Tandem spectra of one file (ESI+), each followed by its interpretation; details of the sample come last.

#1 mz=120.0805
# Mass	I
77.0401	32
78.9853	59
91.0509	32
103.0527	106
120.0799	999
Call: Ion formula probably C8H10N+. This scan alone may not settle the call. It comes off at 34 s.

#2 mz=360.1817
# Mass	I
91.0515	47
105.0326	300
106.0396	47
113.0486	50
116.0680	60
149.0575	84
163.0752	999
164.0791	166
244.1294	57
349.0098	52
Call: [M+NH4]+ of C20H22O5; best candidate, uncertain: Di(propylene glycol) dibenzoate, CC(COCC(C)OC(=O)c1ccccc1)OC(=O)c1ccccc1. Likely class: Benzene and substituted derivatives. It comes off at 37 s.
Peaks:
  105.0326 = C7H5O+
  163.0752 = C10H11O2+
Possible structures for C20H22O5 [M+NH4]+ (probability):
  Di(propylene glycol) dibenzoate, CC(COCC(C)OC(=O)c1ccccc1)OC(=O)c1ccccc1: 0.60
  2-(2-benzoyloxypropoxy)propyl benzoate, CC(COC(=O)c1ccccc1)OCC(C)OC(=O)c1ccccc1: 0.14
  2-(1-benzoyloxypropan-2-yloxy)propyl benzoate, CC(COC(=O)c1ccccc1)OC(C)COC(=O)c1ccccc1: 0.06
  3-(3-benzoyloxypropoxy)propyl benzoate, O=C(OCCCOCCCOC(=O)c1ccccc1)c1ccccc1: 0.04
  not listed: 0.16

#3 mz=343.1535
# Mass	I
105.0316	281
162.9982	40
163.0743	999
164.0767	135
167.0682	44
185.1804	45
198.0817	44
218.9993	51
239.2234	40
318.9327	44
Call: [M+H]+ of C20H22O5; a weak lead is Di(propylene glycol) dibenzoate, CC(COCC(C)OC(=O)c1ccccc1)OC(=O)c1ccccc1 or something close to it. This scan alone may not settle the call. It comes off at 41 s.
Peaks:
  163.0743 = C10H11O2+
Possible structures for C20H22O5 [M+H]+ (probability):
  Di(propylene glycol) dibenzoate, CC(COCC(C)OC(=O)c1ccccc1)OC(=O)c1ccccc1: 0.46
  2-(2-benzoyloxypropoxy)propyl benzoate, CC(COC(=O)c1ccccc1)OCC(C)OC(=O)c1ccccc1: 0.08
  3-(3-benzoyloxypropoxy)propyl benzoate, O=C(OCCCOCCCOC(=O)c1ccccc1)c1ccccc1: 0.06
  not listed: 0.40

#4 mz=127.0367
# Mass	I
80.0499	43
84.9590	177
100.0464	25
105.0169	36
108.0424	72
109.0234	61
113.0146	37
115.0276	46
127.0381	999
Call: No annotation. It comes off at 41 s.

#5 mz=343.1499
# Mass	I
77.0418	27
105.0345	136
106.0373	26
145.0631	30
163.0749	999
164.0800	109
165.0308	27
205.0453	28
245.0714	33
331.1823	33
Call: Formula candidates: C15H23N2O7+ (score 0.13, explains 53%). It comes off at 42 s.

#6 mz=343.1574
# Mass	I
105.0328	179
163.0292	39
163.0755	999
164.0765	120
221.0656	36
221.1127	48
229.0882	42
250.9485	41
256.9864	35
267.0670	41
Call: [M+H]+ of C20H22O5; a weak lead is Di(propylene glycol) dibenzoate, CC(COCC(C)OC(=O)c1ccccc1)OC(=O)c1ccccc1 or something close to it. This scan alone may not settle the call. It comes off at 43 s.
Peaks:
  105.0328 = C7H5O+
  163.0755 = C10H11O2+
  229.0882 = C14H13O3+
Possible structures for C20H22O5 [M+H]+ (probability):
  Di(propylene glycol) dibenzoate, CC(COCC(C)OC(=O)c1ccccc1)OC(=O)c1ccccc1: 0.42
  2-(2-benzoyloxypropoxy)propyl benzoate, CC(COC(=O)c1ccccc1)OCC(C)OC(=O)c1ccccc1: 0.07
  3-(3-benzoyloxypropoxy)propyl benzoate, O=C(OCCCOCCCOC(=O)c1ccccc1)c1ccccc1: 0.05
  not listed: 0.46

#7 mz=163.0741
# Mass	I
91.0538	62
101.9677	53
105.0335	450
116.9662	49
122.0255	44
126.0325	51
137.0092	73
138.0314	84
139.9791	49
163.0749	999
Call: Ion C10H11O2+, likely [M+H]+ of C10H10O2; structure open. This scan alone may not settle the call. It comes off at 46 s.
Peaks:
  91.0538 = C7H7+ (C3H4O2 lost)
  105.0335 = C7H5O+ (C3H6O lost)
  163.0749 = C10H11O2+ (precursor)
Possible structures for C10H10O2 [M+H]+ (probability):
  Benzoylacetone, CC(=O)CC(=O)c1ccccc1: 0.33
  3-methyl-2,4-benzodioxepine, CC1OC=c2ccccc2=CO1: 0.11
  Allyl benzoate, C=CCOC(=O)c1ccccc1: 0.10
  not listed: 0.46

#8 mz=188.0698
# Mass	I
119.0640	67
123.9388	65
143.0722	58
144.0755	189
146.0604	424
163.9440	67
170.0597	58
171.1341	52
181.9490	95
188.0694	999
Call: Ion formula probably C11H10NO2+. It comes off at 54 s.

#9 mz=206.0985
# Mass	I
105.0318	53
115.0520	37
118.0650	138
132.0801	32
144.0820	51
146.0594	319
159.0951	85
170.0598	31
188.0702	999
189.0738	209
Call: Ion formula probably C15H12N+. May be an in-source fragment. Some main peaks are unassigned, so the spectrum may be mixed. It comes off at 56 s.

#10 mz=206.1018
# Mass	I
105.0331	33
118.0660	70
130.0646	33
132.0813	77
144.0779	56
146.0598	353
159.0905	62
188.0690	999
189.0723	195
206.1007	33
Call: Low-mass fragments fit 132.0813 C9H10N+, 118.0660 C8H8N+. It comes off at 57 s.

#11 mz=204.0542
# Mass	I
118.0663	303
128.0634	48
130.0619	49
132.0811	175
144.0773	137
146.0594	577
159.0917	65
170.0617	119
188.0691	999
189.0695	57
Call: Likely calcium adduct ion: CaC6H14NO4+. It comes off at 61 s.

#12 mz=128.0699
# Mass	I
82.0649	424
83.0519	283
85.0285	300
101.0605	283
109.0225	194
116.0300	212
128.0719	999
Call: Ion formula probably C6H10NO2+. It comes off at 61 s.
Peaks:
  82.0649 = C5H8N+ (CH2O2 lost)
  85.0285 = C4H5O2+ (C2H5N lost)
  101.0605 = C5H9O2+ (HCN lost)
  128.0719 = C6H10NO2+ (precursor)

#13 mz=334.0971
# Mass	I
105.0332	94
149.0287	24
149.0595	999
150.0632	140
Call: Unassigned. It comes off at 62 s.

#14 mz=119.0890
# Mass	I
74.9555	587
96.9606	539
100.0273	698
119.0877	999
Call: Ion formula probably C6H15S+. It comes off at 62 s.

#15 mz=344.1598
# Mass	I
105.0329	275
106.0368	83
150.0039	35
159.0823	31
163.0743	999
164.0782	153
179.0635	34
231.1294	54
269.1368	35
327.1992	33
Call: Ion formula probably C20H23O5+. What was isolated is the M+1 isotope of that ion. It comes off at 70 s.

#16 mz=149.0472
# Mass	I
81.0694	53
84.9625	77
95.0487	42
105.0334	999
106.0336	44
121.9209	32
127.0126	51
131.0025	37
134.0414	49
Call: Ion formula probably C6H5N4O+. This scan alone may not settle the call. It comes off at 71 s.

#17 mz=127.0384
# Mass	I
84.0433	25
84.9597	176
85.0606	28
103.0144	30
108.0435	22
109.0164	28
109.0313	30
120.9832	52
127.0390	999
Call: Ion formula probably C6H7O3+. This scan alone may not settle the call. It comes off at 78 s.

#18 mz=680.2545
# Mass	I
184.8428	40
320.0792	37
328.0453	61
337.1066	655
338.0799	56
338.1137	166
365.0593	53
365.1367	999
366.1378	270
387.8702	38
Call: Formula candidates: C32H42NO15+ (score 0.15, explains 78%). It comes off at 80 s.

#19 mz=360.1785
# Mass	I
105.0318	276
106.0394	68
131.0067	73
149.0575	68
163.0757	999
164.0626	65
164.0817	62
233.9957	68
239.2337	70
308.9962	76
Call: Ion formula probably C20H26NO5+. This scan alone may not settle the call. It comes off at 81 s.
Peaks:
  163.0757 = C10H11O2+

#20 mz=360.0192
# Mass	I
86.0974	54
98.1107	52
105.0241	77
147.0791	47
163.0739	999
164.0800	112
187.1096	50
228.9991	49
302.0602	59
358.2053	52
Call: Formula candidates: C11H15NNaO7S2+ (score 0.16, explains 66%). Low-mass fragments fit 86.0974 C5H12N+. It comes off at 83 s.

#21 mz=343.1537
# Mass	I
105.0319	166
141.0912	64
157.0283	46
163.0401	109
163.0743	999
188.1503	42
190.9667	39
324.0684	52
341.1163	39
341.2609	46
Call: [M+H]+ of C20H22O5; best candidate, uncertain: Di(propylene glycol) dibenzoate, CC(COCC(C)OC(=O)c1ccccc1)OC(=O)c1ccccc1. This scan alone may not settle the call. It comes off at 84 s.
Peaks:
  141.0912 = C8H13O2+
  163.0401 = C9H7O3+
  163.0743 = C10H11O2+
Possible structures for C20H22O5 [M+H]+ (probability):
  Di(propylene glycol) dibenzoate, CC(COCC(C)OC(=O)c1ccccc1)OC(=O)c1ccccc1: 0.57
  2-(2-benzoyloxypropoxy)propyl benzoate, CC(COC(=O)c1ccccc1)OCC(C)OC(=O)c1ccccc1: 0.10
  3-(3-benzoyloxypropoxy)propyl benzoate, O=C(OCCCOCCCOC(=O)c1ccccc1)c1ccccc1: 0.09
  2-(1-benzoyloxypropan-2-yloxy)propyl benzoate, CC(COC(=O)c1ccccc1)OC(C)COC(=O)c1ccccc1: 0.08
  not listed: 0.16

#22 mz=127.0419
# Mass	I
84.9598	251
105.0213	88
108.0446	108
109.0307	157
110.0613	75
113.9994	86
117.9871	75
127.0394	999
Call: Reads as inorganic or metal-containing ion. This scan alone may not settle the call. It comes off at 93 s.

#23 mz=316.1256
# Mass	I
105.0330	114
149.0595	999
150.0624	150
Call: Likely Diethylene glycol dibenzoate, O=C(OCCOCCOC(=O)c1ccccc1)c1ccccc1 (C18H18O5, [M+H]+). What was isolated is the M+1 isotope of that ion. It comes off at 95 s.

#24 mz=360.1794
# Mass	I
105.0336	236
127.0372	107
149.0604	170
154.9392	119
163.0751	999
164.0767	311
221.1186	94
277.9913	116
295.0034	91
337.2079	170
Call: [M+NH4]+ of C20H22O5; best candidate, uncertain: Di(propylene glycol) dibenzoate, CC(COCC(C)OC(=O)c1ccccc1)OC(=O)c1ccccc1. This scan alone may not settle the call. It comes off at 108 s.
Peaks:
  105.0336 = C7H5O+
  149.0604 = C9H9O2+
  163.0751 = C10H11O2+
  221.1186 = C13H17O3+
Possible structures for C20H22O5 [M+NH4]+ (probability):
  Di(propylene glycol) dibenzoate, CC(COCC(C)OC(=O)c1ccccc1)OC(=O)c1ccccc1: 0.53
  2-(2-benzoyloxypropoxy)propyl benzoate, CC(COC(=O)c1ccccc1)OCC(C)OC(=O)c1ccccc1: 0.09
  2-(1-benzoyloxypropan-2-yloxy)propyl benzoate, CC(COC(=O)c1ccccc1)OC(C)COC(=O)c1ccccc1: 0.04
  3-(3-benzoyloxypropoxy)propyl benzoate, O=C(OCCCOCCCOC(=O)c1ccccc1)c1ccccc1: 0.03
  not listed: 0.31

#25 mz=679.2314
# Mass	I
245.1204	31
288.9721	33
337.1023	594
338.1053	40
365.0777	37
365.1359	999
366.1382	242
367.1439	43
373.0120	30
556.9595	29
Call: Formula candidates: C26H39N4O17+ (score 0.13, explains 85%). It comes off at 118 s.

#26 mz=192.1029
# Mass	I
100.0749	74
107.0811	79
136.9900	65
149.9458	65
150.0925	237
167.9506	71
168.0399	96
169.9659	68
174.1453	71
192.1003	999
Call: Composition C11H14NO2+; not identified further. This scan alone may not settle the call. It comes off at 122 s.

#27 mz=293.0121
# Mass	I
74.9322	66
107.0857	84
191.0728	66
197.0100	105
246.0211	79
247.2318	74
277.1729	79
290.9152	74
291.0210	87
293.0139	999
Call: Ion formula probably C9H10N4NaO2S2+. This scan alone may not settle the call. It comes off at 132 s.

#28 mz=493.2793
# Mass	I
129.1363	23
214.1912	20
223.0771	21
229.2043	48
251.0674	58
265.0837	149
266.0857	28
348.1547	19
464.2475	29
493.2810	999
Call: [M+H]+ of C28H36N4O4; a weak lead is O=C1C2c3cc(ccc3OC2c2ccc(O)cc2)C2CC(O)=NCCCN1CCCCNCCCN2 or something close to it. This scan alone may not settle the call. It comes off at 147 s.
Peaks:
  214.1912 = C11H24N3O+
  223.0771 = C15H11O2+
  493.2810 = C28H37N4O4+ (precursor)
Possible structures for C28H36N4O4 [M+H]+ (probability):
  O=C1C2c3cc(ccc3OC2c2ccc(O)cc2)C2CC(O)=NCCCN1CCCCNCCCN2: 0.34
  O=C1CC2NCCCNCCCCN(CCCN1)C(=O)C1c3c(cccc32)OC1c1ccc(O)cc1: 0.10
  O=C1CC2NCCCNCCCCN(CCCN1)C(=O)C=Cc1ccc(O)c(c1)Oc1ccc2cc1: 0.05
  not listed: 0.51

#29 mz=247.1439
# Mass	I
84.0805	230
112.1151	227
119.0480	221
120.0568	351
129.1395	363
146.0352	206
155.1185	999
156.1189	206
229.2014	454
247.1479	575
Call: Low-mass fragments fit 129.1395 C7H17N2+, 84.0805 C5H10N+. Commonly read as 84.0805 (lysine or pipecolate immonium), though other structures fit. It comes off at 147 s.

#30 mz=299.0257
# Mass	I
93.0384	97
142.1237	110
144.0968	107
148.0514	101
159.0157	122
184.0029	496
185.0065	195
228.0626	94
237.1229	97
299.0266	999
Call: Ion formula probably C10H11N4O3S2+. This scan alone may not settle the call. It comes off at 148 s.

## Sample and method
Species: Homo sapiens
MS platform: impact
Study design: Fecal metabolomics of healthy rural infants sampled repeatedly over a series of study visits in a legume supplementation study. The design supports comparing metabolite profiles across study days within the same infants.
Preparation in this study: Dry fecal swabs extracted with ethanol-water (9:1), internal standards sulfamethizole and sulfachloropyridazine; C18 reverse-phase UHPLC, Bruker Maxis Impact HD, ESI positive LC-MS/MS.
Clinical group: healthy
Method: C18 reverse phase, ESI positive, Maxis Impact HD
Material: feces
Extract: ethanol-water (9:1)
Time: day 12
Study: Malawi Legume Study
MassIVE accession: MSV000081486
